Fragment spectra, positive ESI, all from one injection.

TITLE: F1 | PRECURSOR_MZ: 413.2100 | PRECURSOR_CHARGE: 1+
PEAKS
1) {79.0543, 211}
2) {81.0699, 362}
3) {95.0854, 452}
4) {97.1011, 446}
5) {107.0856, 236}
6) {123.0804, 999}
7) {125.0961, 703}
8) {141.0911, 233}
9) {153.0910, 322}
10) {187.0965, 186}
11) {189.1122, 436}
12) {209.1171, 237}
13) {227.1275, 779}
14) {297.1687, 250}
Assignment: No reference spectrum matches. Ranked ion formulas (unconfirmed): C20H33N2O5S+ (score 0.09, explains 100%). Low-mass fragments fit 107.0856 C8H11+, 97.1011 C7H13+, 81.0699 C6H9+, 79.0543 C6H7+. RT 3.7 min.

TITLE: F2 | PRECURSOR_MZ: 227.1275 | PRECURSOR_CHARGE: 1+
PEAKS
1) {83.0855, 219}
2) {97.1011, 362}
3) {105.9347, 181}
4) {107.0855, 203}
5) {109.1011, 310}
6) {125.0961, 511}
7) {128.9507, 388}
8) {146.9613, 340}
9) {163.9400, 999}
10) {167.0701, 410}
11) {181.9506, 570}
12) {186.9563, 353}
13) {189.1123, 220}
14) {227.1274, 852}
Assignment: Tentative composition C12H19O4+. Possibly formed in the source. RT 3.7 min.

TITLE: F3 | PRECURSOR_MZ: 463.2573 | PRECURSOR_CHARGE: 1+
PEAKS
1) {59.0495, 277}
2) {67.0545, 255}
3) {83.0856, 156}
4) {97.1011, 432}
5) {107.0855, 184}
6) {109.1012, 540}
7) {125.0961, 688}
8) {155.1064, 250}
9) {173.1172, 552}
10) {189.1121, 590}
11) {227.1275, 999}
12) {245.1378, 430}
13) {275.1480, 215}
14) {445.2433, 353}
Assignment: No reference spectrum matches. Ranked ion formulas (unconfirmed): C22H39O10+ (score 0.39, explains 93%). Low-mass fragments fit 109.1012 C8H13+, 107.0855 C8H11+, 97.1011 C7H13+, 83.0856 C6H11+, 67.0545 C5H7+, 59.0495 C3H7O+. RT 3.7 min.

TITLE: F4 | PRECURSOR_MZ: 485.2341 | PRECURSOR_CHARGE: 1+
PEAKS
1) {95.0490, 127} C6H7O+
2) {95.0864, 125} C7H11+
3) {99.0440, 238} C5H7O2+
4) {107.0853, 151} C8H11+
5) {109.0648, 151} C7H9O+
6) {123.0808, 162}
7) {125.0962, 280}
8) {165.0911, 120} C10H13O2+
9) {183.1040, 119}
10) {227.1276, 144} C12H19O4+
11) {423.2345, 135} C21H36NaO7+ (loss of CH2O3)
12) {439.2313, 210} C21H36NaO8+ (loss of CH2O2)
13) {467.2250, 148} C22H36NaO9+ (loss of H2O)
14) {485.2332, 999} C22H38NaO10+ (precursor)
Assignment: Tentative composition C22H38NaO10+. RT 3.7 min.

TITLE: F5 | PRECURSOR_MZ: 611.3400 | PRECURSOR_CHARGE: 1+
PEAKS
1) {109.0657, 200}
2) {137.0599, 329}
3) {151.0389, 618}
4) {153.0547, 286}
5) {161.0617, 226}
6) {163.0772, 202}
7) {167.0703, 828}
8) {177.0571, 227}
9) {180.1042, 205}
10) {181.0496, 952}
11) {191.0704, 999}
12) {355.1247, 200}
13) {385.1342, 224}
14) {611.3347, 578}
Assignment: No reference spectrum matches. No confident formula. RT 3.7 min.

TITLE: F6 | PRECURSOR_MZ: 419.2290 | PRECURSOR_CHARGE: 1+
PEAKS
1) {83.0855, 649} C6H11+
2) {97.1011, 395} C7H13+
3) {111.0804, 370} C7H11O+
4) {125.0961, 657}
5) {157.0858, 223} C8H13O3+
6) {175.0964, 533} C8H15O4+
7) {189.1121, 564} C9H17O4+
8) {213.1120, 864} C11H17O4+
9) {227.1275, 999} C12H19O4+ (loss of C8H16O5)
10) {231.1221, 283} C11H19O5+ (loss of C9H16O4)
11) {245.1378, 318} C12H21O5+ (loss of C8H14O4)
12) {383.2063, 215} C20H31O7+ (loss of 2 H2O)
13) {401.2166, 595} C20H33O8+ (loss of H2O)
14) {402.2205, 187}
Assignment: Tentative composition C20H35O9+. RT 3.7 min.

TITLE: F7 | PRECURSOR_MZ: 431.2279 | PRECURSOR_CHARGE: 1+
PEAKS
1) {81.0699, 202} C6H9+
2) {95.0855, 188} C7H11+
3) {97.1011, 256} C7H13+
4) {107.0855, 245} C8H11+
5) {119.0855, 206} C9H11+
6) {123.0804, 494}
7) {125.0962, 600}
8) {143.1067, 280} C8H15O2+
9) {189.1122, 324} C9H17O4+
10) {209.1170, 140} C12H17O3+
11) {227.1275, 999} C12H19O4+
12) {228.1309, 154}
13) {245.1377, 176} C12H21O5+ (loss of C9H14O4)
14) {413.2161, 270} C21H33O8+ (loss of H2O)
Assignment: Tentative composition C21H35O9+. RT 3.7 min.

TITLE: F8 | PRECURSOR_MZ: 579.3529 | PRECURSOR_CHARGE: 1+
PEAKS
1) {95.0859, 63} C7H11+
2) {107.0860, 62} C8H11+
3) {123.0810, 76}
4) {125.0965, 104}
5) {167.0713, 85} C9H11O3+
6) {181.0507, 65} C9H9O4+
7) {267.1578, 101} C15H23O4+
8) {307.0989, 61} C19H15O4+
9) {337.2007, 64} C19H29O5+
10) {385.1270, 322}
11) {463.2680, 141} C26H39O7+ (loss of C6H12O2)
12) {465.2854, 92} C26H41O7+ (loss of C6H10O2)
13) {521.3107, 72} C29H45O8+ (loss of C3H6O)
14) {579.3522, 999} C32H51O9+ (precursor)
Assignment: Tentative composition C32H51O9+. Another ion of the same compound would help confirm this. Confidence 0.52. RT 3.7 min.

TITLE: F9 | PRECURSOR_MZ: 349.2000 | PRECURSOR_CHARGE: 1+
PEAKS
1) {67.0545, 413} C5H7+
2) {81.0699, 485} C6H9+
3) {83.0855, 288} C6H11+
4) {93.0698, 267} C7H9+
5) {95.0854, 238} C7H11+
6) {109.1011, 479} C8H13+
7) {125.0961, 266}
8) {149.1325, 382} C11H17+
9) {155.1065, 367} C9H15O2+ (loss of C9H15NaO3)
10) {173.1172, 999} C9H17O3+ (loss of C9H13NaO2)
11) {195.1380, 613} C12H19O2+ (loss of C6H11NaO3)
12) {213.1484, 257} C12H21O3+ (loss of C6H9NaO2)
13) {277.2153, 367}
14) {349.1983, 285} C18H30NaO5+ (precursor)
Assignment: Tentative composition C18H30NaO5+. Confidence 0.67. RT 3.7 min.

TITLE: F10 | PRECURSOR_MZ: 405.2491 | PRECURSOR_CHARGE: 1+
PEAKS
1) {55.0546, 222} C4H7+
2) {79.0543, 152} C6H7+
3) {83.0855, 232} C6H11+
4) {97.1011, 792} C7H13+
5) {107.0854, 261} C8H11+
6) {125.0961, 999}
7) {143.1066, 134} C8H15O2+
8) {171.1015, 143} C9H15O3+
9) {189.1121, 760} C9H17O4+
10) {217.1432, 460} C11H21O4+ (loss of C9H16O4)
11) {227.1275, 403} C12H19O4+ (loss of C8H18O4)
12) {245.1378, 487} C12H21O5+ (loss of C8H16O3)
13) {369.2270, 156} C20H33O6+ (loss of 2 H2O)
14) {387.2375, 490} C20H35O7+ (loss of H2O)
Assignment: Tentative composition C20H37O8+. RT 3.7 min.

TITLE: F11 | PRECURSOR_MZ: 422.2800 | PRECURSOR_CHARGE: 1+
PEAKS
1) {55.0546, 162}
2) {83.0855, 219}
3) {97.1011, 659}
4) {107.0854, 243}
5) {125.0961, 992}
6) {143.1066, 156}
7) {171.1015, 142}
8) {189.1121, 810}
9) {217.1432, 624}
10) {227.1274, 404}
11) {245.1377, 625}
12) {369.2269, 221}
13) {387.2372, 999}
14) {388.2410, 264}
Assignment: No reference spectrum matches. No confident formula. Low-mass fragments fit 97.1011 C7H13+, 83.0855 C6H11+, 55.0546 C4H7+. RT 3.7 min.

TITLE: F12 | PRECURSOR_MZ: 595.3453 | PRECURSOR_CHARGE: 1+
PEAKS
1) {89.0604, 133} C4H9O2+
2) {123.0433, 106} C7H7O2+
3) {125.0960, 195}
4) {137.0606, 99} C8H9O2+
5) {151.0768, 116} C9H11O2+
6) {167.0701, 344} C9H11O3+
7) {181.0518, 166}
8) {337.2052, 110}
9) {379.2082, 201} C21H31O6+
10) {381.2263, 98} C21H33O6+
11) {447.3569, 117}
12) {453.2543, 118}
13) {479.2600, 246} C26H39O8+ (loss of C6H12O2)
14) {595.3474, 999} C32H51O10+ (precursor)
Assignment: Tentative composition C32H51O10+. Another ion of the same compound would help confirm this. Confidence 0.53. RT 3.7 min.

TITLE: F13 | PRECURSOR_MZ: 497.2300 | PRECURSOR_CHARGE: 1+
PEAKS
1) {93.0699, 355} C7H9+
2) {95.0864, 314} C7H11+
3) {99.0440, 365} C5H7O2+
4) {107.0853, 461} C8H11+
5) {109.0648, 282} C7H9O+
6) {121.1011, 326} C9H13+
7) {123.0807, 287}
8) {125.0961, 999}
9) {127.1117, 361} C8H15O+
10) {149.0960, 319} C10H13O+
11) {163.1139, 320}
12) {165.0912, 282} C10H13O2+
13) {165.1297, 300}
14) {267.1199, 437}
Assignment: Tentative composition C23H38NaO10+. Confidence 0.65. RT 3.7 min.

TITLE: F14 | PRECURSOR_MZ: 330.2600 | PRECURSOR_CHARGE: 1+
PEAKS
1) {67.0544, 313} C5H7+
2) {81.0699, 459} C6H9+
3) {95.0854, 377} C7H11+
4) {109.0648, 289} C7H9O+
5) {109.1011, 458} C8H13+
6) {125.0960, 451}
7) {127.0753, 553} C7H11O2+
8) {137.0597, 999} C8H9O2+ (loss of C10H27NO2)
9) {155.0703, 478} C8H11O3+ (loss of C10H25NO)
10) {173.0807, 871} C8H13O4+ (loss of C10H23N)
11) {173.1173, 594} C9H17O3+ (loss of C9H19NO)
12) {195.1382, 317}
13) {277.2193, 406}
14) {315.1796, 879}
Assignment: Likely formula C18H32O4 ([M+NH4]+, ion C18H36NO4+). Confidence 0.75. RT 3.8 min.

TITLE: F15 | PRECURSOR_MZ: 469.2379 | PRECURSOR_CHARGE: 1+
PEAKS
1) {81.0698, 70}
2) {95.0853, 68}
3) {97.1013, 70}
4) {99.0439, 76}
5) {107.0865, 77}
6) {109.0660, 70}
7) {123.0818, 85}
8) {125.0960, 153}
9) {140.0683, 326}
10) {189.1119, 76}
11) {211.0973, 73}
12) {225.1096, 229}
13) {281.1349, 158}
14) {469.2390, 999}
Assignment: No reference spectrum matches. No confident formula. Low-mass fragments fit 109.0660 C7H9O+, 107.0865 C8H11+, 97.1013 C7H13+. RT 3.8 min.

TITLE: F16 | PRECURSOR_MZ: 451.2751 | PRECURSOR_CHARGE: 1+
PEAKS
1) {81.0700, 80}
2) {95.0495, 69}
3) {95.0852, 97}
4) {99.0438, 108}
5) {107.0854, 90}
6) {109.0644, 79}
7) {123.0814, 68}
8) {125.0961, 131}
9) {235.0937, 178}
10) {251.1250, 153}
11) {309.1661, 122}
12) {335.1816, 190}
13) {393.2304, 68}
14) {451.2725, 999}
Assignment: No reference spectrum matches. No confident formula. Low-mass fragments fit 81.0700 C6H9+. RT 3.8 min.

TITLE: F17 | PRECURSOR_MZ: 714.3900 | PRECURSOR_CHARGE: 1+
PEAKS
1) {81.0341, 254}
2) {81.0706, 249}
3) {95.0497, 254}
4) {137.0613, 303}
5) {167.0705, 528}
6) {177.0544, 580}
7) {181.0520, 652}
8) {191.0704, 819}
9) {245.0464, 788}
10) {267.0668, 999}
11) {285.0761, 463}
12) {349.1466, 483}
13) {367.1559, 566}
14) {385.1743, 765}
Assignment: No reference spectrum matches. No confident formula. Low-mass fragments fit 81.0706 C6H9+. RT 3.8 min.

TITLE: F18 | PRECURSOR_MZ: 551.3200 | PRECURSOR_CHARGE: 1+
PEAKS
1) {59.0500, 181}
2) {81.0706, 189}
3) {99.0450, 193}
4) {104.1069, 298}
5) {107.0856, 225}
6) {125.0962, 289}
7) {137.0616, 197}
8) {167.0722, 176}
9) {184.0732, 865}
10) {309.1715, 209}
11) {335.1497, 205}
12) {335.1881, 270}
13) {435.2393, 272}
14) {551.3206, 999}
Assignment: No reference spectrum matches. No confident formula. Low-mass fragments fit 107.0856 C8H11+, 104.1069 C5H14NO+, 81.0706 C6H9+, 59.0500 C3H7O+. Commonly read as 104.1069 (choline), though other structures fit. RT 3.8 min.

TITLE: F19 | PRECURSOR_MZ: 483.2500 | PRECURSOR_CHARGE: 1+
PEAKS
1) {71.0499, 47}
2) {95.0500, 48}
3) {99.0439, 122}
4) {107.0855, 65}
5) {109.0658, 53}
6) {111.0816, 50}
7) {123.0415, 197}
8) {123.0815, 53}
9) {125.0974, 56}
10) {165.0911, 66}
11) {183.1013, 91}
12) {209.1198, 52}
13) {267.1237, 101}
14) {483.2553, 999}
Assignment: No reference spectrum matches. No confident formula. Low-mass fragments fit 111.0816 C7H11O+, 109.0658 C7H9O+. RT 3.8 min.

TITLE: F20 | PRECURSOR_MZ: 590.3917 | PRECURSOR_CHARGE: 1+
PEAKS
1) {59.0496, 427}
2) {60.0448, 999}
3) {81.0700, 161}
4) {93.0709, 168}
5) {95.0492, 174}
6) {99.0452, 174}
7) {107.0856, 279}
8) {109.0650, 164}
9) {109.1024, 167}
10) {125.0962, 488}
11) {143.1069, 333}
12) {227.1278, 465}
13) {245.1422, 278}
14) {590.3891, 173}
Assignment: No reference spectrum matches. Ranked ion formulas (unconfirmed): C30H56NO10+ (score 0.16, explains 92%). Low-mass fragments fit 109.1024 C8H13+, 107.0856 C8H11+, 99.0452 C5H7O2+, 93.0709 C7H9+, 81.0700 C6H9+, 60.0448 C2H6NO+, 59.0496 C3H7O+. RT 3.8 min.

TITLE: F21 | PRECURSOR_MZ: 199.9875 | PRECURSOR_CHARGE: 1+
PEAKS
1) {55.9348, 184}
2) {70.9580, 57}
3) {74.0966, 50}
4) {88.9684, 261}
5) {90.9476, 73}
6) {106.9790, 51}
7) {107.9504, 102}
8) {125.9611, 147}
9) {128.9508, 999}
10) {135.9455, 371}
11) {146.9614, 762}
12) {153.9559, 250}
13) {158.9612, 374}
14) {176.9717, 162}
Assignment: Reads as inorganic or metal-containing ion. Confidence 0.80. RT 3.8 min.

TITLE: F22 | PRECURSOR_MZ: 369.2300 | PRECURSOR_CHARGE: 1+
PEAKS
1) {67.0545, 199} C5H7+
2) {81.0699, 199} C6H9+
3) {93.0698, 216} C7H9+
4) {95.0855, 238} C7H11+
5) {97.1013, 239} C7H13+
6) {99.0440, 279} C5H7O2+
7) {101.0597, 207} C5H9O2+
8) {107.0855, 252} C8H11+
9) {109.1011, 208} C8H13+
10) {123.0803, 180}
11) {125.0962, 368}
12) {139.1118, 203} C9H15O+
13) {189.1121, 205} C9H17O4+ (loss of C11H16O2)
14) {369.2287, 999} C20H33O6+ (precursor)
Assignment: Likely formula C20H32O6 ([M+H]+, ion C20H33O6+). Confidence 0.71. RT 3.8 min.

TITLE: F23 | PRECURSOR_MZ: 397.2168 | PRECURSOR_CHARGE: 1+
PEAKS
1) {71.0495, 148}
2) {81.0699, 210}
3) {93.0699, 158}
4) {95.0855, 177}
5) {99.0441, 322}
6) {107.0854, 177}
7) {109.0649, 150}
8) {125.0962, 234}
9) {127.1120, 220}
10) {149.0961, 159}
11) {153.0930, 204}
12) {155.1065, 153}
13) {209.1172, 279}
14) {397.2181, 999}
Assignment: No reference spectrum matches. No confident formula. Low-mass fragments fit 93.0699 C7H9+, 81.0699 C6H9+. RT 3.8 min.

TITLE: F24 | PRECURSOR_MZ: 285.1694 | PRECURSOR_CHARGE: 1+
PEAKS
1) {81.0335, 737} C5H5O+
2) {81.0708, 211} C6H9+
3) {83.0856, 441} C6H11+
4) {95.0491, 294} C6H7O+ (loss of C9H18O4)
5) {95.0855, 174} C7H11+ (loss of C8H14O5)
6) {111.0804, 248} C7H11O+ (loss of C8H14O4)
7) {119.0857, 178} C9H11+ (loss of C6H14O5)
8) {147.1168, 324} C11H15+ (loss of C4H10O5)
9) {157.1031, 183}
10) {175.1118, 270} C12H15O+ (loss of C3H10O4)
11) {193.1225, 999} C12H17O2+ (loss of C3H8O3)
12) {211.1331, 431} C12H19O3+ (loss of C3H6O2)
13) {267.1583, 214} C15H23O4+ (loss of H2O)
14) {285.1688, 496} C15H25O5+ (precursor)
Assignment: Likely formula C15H24O5 ([M+H]+, ion C15H25O5+). Confidence 0.72. RT 3.8 min.
Candidates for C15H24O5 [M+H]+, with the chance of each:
  11% O=C(CCCCCCCc1ccco1)OCC(O)CO (in silico)
  10% CCC=CCC1C(=O)CCC1CC(=O)OCC(O)CO
  79% not listed

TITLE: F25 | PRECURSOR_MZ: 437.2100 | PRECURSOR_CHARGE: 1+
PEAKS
1) {81.0708, 495} C6H9+
2) {93.0700, 580} C7H9+
3) {95.0865, 522} C7H11+
4) {99.0439, 575} C5H7O2+
5) {107.0856, 708} C8H11+
6) {111.0815, 474} C7H11O+
7) {119.0870, 498} C9H11+
8) {121.1027, 447}
9) {123.0818, 507}
10) {125.0962, 999}
11) {135.0819, 494} C9H11O+
12) {167.0723, 565}
13) {213.1147, 529}
14) {227.1314, 439}
Assignment: Likely formula C21H34O8 ([M+Na]+, ion C21H34NaO8+). Another ion of the same compound would help confirm this. Confidence 0.89. RT 3.8 min.

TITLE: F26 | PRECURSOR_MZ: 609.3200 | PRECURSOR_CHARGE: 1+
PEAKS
1) {93.0703, 218} C7H9+
2) {95.0863, 154} C7H11+
3) {107.0870, 295} C8H11+
4) {109.0658, 162} C7H9O+
5) {123.0435, 289} C7H7O2+
6) {125.0977, 428}
7) {137.0600, 534} C8H9O2+
8) {151.0767, 162} C9H11O2+
9) {163.0766, 339} C10H11O2+
10) {167.0727, 393}
11) {177.0548, 999} C10H9O3+
12) {181.0493, 507} C9H9O4+
13) {189.1141, 155}
14) {395.2054, 217} C21H31O7+
Assignment: Tentative composition C32H49O11+. A better scan would help confirm this. Confidence 0.64. RT 3.8 min.

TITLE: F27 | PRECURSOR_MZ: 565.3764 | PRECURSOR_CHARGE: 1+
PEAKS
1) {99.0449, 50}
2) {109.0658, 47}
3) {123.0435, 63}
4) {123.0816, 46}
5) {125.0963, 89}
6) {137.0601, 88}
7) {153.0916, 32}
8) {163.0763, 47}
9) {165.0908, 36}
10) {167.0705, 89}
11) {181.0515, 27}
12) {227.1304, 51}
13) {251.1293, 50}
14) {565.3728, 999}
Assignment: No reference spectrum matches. No confident formula. RT 3.8 min.

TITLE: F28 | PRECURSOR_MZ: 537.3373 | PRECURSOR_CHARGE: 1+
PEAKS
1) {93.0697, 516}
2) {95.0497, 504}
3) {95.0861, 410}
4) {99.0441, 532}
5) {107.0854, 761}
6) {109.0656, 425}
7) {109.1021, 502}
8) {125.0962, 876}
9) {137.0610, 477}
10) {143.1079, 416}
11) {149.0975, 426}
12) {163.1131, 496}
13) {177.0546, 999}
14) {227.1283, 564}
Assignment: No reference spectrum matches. Ranked ion formulas (unconfirmed): C37H45O3+ (score 0.31, explains 95%); C30H49O8+ (score 0.14, explains 100%). Low-mass fragments fit 143.1079 C8H15O2+, 109.1021 C8H13+, 95.0861 C7H11+. RT 3.8 min.

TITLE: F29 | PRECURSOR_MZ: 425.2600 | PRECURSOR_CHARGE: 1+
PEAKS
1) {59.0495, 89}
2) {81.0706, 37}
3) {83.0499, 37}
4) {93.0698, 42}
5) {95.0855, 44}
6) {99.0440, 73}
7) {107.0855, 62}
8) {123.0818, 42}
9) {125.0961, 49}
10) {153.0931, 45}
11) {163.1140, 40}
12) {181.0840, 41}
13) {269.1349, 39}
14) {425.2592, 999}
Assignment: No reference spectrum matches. No confident formula. Low-mass fragments fit 107.0855 C8H11+, 81.0706 C6H9+, 59.0495 C3H7O+. RT 3.8 min.

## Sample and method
Organism: Homo sapiens
MS platform: Q Exactive
Preparation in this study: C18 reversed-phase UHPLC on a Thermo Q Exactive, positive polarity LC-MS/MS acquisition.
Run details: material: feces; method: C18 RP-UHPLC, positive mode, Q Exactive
Title: ONR HumanStudy
Keywords: Sleep
